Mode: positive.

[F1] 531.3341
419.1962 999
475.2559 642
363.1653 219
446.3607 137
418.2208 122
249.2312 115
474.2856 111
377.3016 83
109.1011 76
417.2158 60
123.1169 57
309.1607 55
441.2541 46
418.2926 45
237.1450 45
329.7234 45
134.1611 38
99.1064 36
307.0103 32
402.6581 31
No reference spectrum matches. No formula scored well. By mass alone: 123.1169 C9H15+, 109.1011 C8H13+. Elutes at 1760 s.

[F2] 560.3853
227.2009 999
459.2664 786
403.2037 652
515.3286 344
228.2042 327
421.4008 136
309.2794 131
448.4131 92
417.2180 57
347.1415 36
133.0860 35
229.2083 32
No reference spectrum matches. Candidate ion formulas, none certain: C33H55NO4P+, score 0.17. Losses from the precursor: C2H7N to 515.3286. Elutes at 1761 s.

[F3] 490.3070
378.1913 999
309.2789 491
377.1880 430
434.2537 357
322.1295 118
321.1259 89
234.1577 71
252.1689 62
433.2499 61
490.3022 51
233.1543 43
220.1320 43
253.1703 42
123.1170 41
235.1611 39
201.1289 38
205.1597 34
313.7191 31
Tentative composition C28H45NO4P+. Another ion of the same compound would help confirm this. Elutes at 1771 s.

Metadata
Sample origin: Homo sapiens
MS platform: LTQ Orbitrap Velos
Preparation in this study: MPLEx chloroform/methanol extraction, lipid (organic) phase analysed by LC-MS/MS on LTQ Orbitrap Velos, HSS T3 column, positive mode.
Sample metadata: extract: MPLEx chloroform phase (lipids); time: 36 h; material: primary human microvascular endothelial cells; treatment: icMERS-CoV infection; method: lipidomics, positive mode, HSS T3 column, LTQ Orbitrap Velos
Study: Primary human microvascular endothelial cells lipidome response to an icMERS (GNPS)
